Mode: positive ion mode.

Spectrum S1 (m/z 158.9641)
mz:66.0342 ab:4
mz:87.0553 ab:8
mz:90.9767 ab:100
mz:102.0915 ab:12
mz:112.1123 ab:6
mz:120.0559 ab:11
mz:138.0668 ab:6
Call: Reads as inorganic or metal-containing ion. This scan alone may not settle the call. It comes off at 6.8 min.

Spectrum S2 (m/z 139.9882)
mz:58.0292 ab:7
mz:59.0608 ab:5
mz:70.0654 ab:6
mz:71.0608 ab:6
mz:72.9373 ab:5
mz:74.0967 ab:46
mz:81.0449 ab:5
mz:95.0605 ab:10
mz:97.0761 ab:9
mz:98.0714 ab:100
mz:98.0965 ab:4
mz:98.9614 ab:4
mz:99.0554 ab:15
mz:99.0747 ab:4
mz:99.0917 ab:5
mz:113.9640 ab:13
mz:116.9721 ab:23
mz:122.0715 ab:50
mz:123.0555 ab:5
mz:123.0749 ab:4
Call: Reads as inorganic or metal-containing ion. This scan alone may not settle the call. It comes off at 6.8 min.

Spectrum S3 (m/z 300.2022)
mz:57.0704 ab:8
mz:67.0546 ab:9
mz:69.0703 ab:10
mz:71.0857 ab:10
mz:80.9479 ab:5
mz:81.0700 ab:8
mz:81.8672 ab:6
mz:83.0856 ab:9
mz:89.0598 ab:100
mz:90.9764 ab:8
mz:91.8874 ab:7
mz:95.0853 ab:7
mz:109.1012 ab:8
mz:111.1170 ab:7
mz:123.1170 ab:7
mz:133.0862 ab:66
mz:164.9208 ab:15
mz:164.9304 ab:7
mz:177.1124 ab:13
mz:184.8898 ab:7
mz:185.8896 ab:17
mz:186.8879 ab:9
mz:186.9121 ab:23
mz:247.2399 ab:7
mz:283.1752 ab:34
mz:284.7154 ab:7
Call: [M+NH4]+ of C12H26O7, probably Hexaethylene glycol, OCCOCCOCCOCCOCCOCCO. It comes off at 6.8 min.
Structure candidates for C12H26O7 [M+NH4]+, most likely first: Hexaethylene glycol, OCCOCCOCCOCCOCCOCCO 75% | something else 25%
Assigned peaks: m/z 283.1752 C12H27O7+ loss of NH3 | m/z 133.0862 C6H13O3+ (*CCOCCOCCO) | m/z 123.1170 C9H15+ | m/z 111.1170 C8H15+ | m/z 109.1012 C8H13+ | m/z 95.0853 C7H11+ | m/z 89.0598 C4H9O2+ (*CCOCCO) | m/z 83.0856 C6H11+ | m/z 81.0700 C6H9+ | m/z 71.0857 C5H11+ | m/z 69.0703 C5H9+ | m/z 67.0546 C5H7+ | m/z 57.0704 C4H9+

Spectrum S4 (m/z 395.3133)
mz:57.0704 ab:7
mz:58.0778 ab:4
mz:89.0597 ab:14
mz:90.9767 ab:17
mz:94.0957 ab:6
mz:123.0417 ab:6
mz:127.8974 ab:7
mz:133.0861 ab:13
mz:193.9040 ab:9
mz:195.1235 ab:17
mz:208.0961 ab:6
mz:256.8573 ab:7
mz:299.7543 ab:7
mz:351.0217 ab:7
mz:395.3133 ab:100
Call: Tentative composition C22H44NaO4+. It comes off at 6.8 min.

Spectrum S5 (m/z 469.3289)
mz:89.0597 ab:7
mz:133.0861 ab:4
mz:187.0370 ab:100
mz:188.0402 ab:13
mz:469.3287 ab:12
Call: Tentative composition C28H46NaO4+. The call may need more than this one scan. It comes off at 6.9 min.
Assigned peaks: m/z 469.3287 C28H46NaO4+ (precursor) | m/z 187.0370 C9H8NaO3+

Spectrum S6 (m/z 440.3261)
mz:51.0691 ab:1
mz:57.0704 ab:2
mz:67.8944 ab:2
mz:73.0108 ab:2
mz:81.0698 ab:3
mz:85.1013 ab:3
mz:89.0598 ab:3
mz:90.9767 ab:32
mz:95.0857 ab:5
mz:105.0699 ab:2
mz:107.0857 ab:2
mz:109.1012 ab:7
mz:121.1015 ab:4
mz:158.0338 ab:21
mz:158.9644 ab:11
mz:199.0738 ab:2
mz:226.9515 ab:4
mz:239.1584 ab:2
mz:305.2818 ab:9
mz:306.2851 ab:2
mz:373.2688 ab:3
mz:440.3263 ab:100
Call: By mass alone: 121.1015 C9H13+, 109.1012 C8H13+, 107.0857 C8H11+, 105.0699 C8H9+, 95.0857 C7H11+, 89.0598 C4H9O2+, 85.1013 C6H13+, 81.0698 C6H9+, 57.0704 C4H9+. It comes off at 6.9 min.

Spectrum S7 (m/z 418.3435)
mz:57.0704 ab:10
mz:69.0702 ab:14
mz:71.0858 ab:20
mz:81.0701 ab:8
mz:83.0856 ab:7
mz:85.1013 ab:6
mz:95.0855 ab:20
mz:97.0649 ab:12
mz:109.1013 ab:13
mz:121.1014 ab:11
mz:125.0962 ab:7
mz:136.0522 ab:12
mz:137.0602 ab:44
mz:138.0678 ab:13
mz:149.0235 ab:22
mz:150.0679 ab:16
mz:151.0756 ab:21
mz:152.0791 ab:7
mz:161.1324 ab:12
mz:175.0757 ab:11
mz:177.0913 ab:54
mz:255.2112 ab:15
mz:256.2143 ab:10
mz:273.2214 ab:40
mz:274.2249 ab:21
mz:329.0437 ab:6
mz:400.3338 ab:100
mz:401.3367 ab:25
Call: Precursor loses H2O to 400.3338. By mass alone: 161.1324 C12H17+, 137.0602 C8H9O2+, 125.0962 C8H13O+, 121.1014 C9H13+, 109.1013 C8H13+, 97.0649 C6H9O+, 95.0855 C7H11+, 85.1013 C6H13+, 83.0856 C6H11+, 81.0701 C6H9+, 71.0858 C5H11+, 69.0702 C5H9+, 57.0704 C4H9+. Ranked ion formulas (unconfirmed): C25H44N3O2+ (85% of fragment height). It comes off at 6.9 min.

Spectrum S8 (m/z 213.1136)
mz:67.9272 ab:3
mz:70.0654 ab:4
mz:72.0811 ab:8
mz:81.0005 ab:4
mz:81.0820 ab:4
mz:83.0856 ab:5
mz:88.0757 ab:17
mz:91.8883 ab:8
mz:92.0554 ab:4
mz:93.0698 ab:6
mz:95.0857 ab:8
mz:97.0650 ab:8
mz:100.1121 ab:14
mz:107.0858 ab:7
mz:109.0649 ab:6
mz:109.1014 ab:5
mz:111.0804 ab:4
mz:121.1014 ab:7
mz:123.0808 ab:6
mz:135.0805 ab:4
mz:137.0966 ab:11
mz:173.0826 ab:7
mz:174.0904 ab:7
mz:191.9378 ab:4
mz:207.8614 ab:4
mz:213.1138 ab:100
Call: Tentative composition C12H13N4+. Another ion of the same compound would help confirm this. It comes off at 6.9 min.

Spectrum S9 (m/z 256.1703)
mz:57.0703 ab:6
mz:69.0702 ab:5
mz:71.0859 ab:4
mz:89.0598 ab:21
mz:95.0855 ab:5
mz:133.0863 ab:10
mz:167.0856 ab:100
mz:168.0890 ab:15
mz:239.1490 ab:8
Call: By mass alone: 57.0703 C4H9+. Ranked ion formulas (unconfirmed): C17H22NO+ (53% of fragment height). It comes off at 6.9 min.

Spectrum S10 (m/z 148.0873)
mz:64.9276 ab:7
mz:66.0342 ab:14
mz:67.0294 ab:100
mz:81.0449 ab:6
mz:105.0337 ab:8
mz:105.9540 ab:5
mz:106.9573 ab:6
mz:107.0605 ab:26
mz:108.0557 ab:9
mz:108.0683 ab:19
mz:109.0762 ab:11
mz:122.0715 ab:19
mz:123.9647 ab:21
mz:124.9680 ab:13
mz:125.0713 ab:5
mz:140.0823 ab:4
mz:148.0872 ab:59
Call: Tentative composition C8H10N3+. It comes off at 7.0 min.
Structure candidates for C8H9N3 [M+H]+, most likely first: 5,7-dimethylimidazo[1,2-a]pyrimidine, Cc1cc(C)n2ccnc2n1 11% | something else 89%
Assigned peaks: m/z 148.0872 C8H10N3+ (precursor) | m/z 122.0715 C6H8N3+ loss of C2H2 | m/z 109.0762 C6H9N2+ loss of C2HN | m/z 108.0683 C6H8N2+• | m/z 108.0557 C5H6N3+ loss of C3H4 | m/z 107.0605 C6H7N2+ loss of C2H3N | m/z 81.0449 C4H5N2+ loss of C4H5N | m/z 67.0294 C3H3N2+ loss of C5H7N | m/z 66.0342 C4H4N+ loss of C4H6N2

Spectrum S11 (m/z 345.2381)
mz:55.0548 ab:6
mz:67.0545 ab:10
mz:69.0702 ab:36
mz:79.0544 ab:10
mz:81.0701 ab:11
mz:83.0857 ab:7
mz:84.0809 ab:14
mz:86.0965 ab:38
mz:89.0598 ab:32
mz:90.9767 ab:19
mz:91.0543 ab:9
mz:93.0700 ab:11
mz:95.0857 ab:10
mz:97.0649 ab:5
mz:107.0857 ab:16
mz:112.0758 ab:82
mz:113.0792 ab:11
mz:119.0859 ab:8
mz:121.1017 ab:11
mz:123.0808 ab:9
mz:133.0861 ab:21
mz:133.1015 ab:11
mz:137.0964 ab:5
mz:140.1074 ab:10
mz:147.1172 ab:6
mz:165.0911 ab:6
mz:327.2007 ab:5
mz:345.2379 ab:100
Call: Ranked ion formulas (unconfirmed): C17H33N2O5+ (91% of fragment height). Top candidate: [M+H]+ of C17H32N2O5. Under C17H33N2O5+: fragments: 165.0911 C10H13O2+, 147.1172 C11H15+, 140.1074 C8H14NO+, 137.0964 C9H13O+, 133.1015 C10H13+, 123.0808 C8H11O+, 121.1017 C9H13+, 119.0859 C9H11+, 112.0758 C6H10NO+, 107.0857 C8H11+, 97.0649 C6H9O+, 95.0857 C7H11+, 93.0700 C7H9+, 91.0543 C7H7+, 86.0965 C5H12N+, 84.0809 C5H10N+, 83.0857 C6H11+, 81.0701 C6H9+, 79.0544 C6H7+, 69.0702 C5H9+, 67.0545 C5H7+, 55.0548 C4H7+. It comes off at 7.0 min.

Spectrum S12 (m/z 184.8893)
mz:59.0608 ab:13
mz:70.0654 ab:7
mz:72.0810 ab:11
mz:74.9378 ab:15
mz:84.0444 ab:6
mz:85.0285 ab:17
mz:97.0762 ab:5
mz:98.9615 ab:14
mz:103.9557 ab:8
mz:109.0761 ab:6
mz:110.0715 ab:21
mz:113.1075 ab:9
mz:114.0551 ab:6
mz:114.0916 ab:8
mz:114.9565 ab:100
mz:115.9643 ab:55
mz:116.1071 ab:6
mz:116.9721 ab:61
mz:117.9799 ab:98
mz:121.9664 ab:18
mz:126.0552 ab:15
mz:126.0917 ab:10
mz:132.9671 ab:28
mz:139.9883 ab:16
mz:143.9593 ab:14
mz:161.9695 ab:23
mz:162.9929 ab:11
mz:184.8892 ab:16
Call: Reads as inorganic or metal-containing ion. It comes off at 7.0 min.

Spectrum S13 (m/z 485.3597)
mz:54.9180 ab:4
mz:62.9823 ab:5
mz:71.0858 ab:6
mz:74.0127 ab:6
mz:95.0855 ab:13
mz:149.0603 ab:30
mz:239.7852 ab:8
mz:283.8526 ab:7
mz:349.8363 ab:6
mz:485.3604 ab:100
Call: C29H50NaO4+; most likely C29H50O4 as [M+Na]+. No structure assigned. Another ion of the same compound would help confirm this. It comes off at 7.0 min.
Assigned peaks: m/z 485.3604 C29H50NaO4+ (precursor) | m/z 149.0603 C9H9O2+ | m/z 95.0855 C7H11+ | m/z 71.0858 C5H11+

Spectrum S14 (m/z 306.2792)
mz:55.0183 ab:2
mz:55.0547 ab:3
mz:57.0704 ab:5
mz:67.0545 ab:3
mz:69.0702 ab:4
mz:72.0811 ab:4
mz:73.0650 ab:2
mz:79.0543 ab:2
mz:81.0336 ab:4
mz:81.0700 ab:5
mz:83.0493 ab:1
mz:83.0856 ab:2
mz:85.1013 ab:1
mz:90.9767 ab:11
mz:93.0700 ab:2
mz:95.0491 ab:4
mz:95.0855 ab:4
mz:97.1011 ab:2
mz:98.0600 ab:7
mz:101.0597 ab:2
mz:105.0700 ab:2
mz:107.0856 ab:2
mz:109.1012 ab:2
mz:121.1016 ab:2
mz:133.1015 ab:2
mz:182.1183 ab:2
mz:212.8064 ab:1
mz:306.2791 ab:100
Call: Composition C20H36NO+; not identified further. It comes off at 7.0 min.
Assigned peaks: m/z 306.2791 C20H36NO+ (precursor) | m/z 133.1015 C10H13+ | m/z 121.1016 C9H13+ | m/z 109.1012 C8H13+ | m/z 107.0856 C8H11+ | m/z 105.0700 C8H9+ | m/z 98.0600 C5H8NO+ | m/z 97.1011 C7H13+ | m/z 95.0855 C7H11+ | m/z 95.0491 C6H7O+ | m/z 93.0700 C7H9+ | m/z 85.1013 C6H13+ | m/z 83.0856 C6H11+ | m/z 83.0493 C5H7O+ | m/z 81.0700 C6H9+ | m/z 81.0336 C5H5O+ | m/z 79.0543 C6H7+ | m/z 73.0650 C4H9O+ | m/z 72.0811 C4H10N+ | m/z 69.0702 C5H9+ | m/z 67.0545 C5H7+ | m/z 57.0704 C4H9+ | m/z 55.0547 C4H7+ | m/z 55.0183 C3H3O+

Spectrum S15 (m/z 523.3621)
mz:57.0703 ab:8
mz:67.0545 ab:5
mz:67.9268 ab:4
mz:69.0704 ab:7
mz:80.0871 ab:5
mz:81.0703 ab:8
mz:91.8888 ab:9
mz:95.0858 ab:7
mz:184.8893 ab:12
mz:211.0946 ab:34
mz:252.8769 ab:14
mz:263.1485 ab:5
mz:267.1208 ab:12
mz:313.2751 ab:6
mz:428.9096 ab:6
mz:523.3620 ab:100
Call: Tentative composition C28H52NaO7+. It comes off at 7.0 min.
Assigned peaks: m/z 523.3620 C28H52NaO7+ (precursor) | m/z 313.2751 C19H37O3+ | m/z 267.1208 C12H20NaO5+ | m/z 263.1485 C12H23O6+ | m/z 211.0946 C9H16NaO4+ | m/z 95.0858 C7H11+ | m/z 81.0703 C6H9+ | m/z 69.0704 C5H9+ | m/z 67.0545 C5H7+ | m/z 57.0703 C4H9+

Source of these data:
Organism or sample type: Homo sapiens
Instrument: Q Exactive
Study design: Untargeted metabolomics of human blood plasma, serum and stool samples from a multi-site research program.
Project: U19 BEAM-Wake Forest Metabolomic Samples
